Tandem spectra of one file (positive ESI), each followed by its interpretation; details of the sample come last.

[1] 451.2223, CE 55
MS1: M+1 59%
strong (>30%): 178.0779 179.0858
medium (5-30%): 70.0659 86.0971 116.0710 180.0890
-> [M+H]+ of C26H30N2O5; a weak lead is CC(C)CC(NC(=O)OCC1c2ccccc2-c2ccccc21)C(=O)N1CCCC1C(=O)O or something close to it. tR 11.8 min.
Assigned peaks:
  m/z 70.0659 C4H8N+
  m/z 86.0971 C5H12N+
  m/z 116.0710 C5H10NO2+
  m/z 178.0779 C14H10+•
  m/z 179.0858 C14H11+
Ranked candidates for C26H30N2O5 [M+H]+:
  CC(C)CC(NC(=O)OCC1c2ccccc2-c2ccccc21)C(=O)N1CCCC1C(=O)O, p=8%
  CCC(C)C(NC(=O)OCC1c2ccccc2-c2ccccc21)C(=O)N1CCCC1C(=O)O, p=4%
  something else, p=88%

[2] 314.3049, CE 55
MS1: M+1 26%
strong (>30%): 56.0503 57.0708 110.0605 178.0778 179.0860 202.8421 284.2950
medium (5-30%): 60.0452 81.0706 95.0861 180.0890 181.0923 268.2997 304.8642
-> Likely formula C19H39NO2 ([M+H]+, ion C19H40NO2+). tR 11.8 min.

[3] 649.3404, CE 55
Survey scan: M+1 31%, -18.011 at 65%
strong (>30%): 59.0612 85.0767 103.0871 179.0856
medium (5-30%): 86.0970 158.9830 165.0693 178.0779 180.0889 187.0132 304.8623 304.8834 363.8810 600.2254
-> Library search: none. Formula: undetermined. By mass alone: 103.0871 C4H11N2O+, 86.0970 C5H12N+, 85.0767 C4H9N2+. Commonly read as 86.0970 (leucine or isoleucine immonium), though other structures fit. tR 12.0 min.

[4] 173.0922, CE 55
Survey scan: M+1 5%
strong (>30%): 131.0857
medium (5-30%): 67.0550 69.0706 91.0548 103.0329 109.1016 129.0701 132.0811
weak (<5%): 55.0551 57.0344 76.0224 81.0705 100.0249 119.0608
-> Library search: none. Formula: undetermined. By mass alone: 109.1016 C8H13+, 69.0706 C5H9+, 67.0550 C5H7+. tR 12.0 min.

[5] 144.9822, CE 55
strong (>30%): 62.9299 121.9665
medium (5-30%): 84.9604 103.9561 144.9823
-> Likely inorganic or metal-containing ion. tR 11.8 min.

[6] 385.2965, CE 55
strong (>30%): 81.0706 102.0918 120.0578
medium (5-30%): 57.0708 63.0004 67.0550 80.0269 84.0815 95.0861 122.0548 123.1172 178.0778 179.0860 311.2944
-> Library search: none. Candidate ion formulas, none certain: C23H37N4O+ (71% of fragment height). By mass alone: 123.1172 C9H15+, 102.0918 C5H12NO+, 95.0861 C7H11+, 84.0815 C5H10N+, 81.0706 C6H9+, 67.0550 C5H7+. tR 11.8 min.

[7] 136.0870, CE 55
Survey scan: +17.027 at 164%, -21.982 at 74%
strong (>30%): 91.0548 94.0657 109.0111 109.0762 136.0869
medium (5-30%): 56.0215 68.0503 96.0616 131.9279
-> The ion is C7H10N3+. tR 11.7 min.

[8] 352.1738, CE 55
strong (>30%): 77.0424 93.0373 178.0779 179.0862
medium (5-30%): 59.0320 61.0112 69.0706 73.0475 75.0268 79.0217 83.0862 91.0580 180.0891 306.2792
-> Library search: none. Formula: undetermined. By mass alone: 83.0862 C6H11+, 69.0706 C5H9+. The spectrum may be mixed. tR 11.9 min.

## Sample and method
Organism or sample type: Bacteroides fragilis
Acquired on: Thermo Q-Exactive HF
Preparation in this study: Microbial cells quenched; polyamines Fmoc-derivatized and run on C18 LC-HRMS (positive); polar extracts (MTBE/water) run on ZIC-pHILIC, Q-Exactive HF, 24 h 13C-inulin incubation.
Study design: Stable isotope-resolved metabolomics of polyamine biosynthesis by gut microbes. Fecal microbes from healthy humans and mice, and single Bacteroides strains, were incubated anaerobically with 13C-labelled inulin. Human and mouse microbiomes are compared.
Sample metadata: method: Fmoc-derivatization-LC-HRMS; treatment: 13C-labelled inulin tracer; material: microbial cells; time: 24 h; strain: ATCC 25285
Project: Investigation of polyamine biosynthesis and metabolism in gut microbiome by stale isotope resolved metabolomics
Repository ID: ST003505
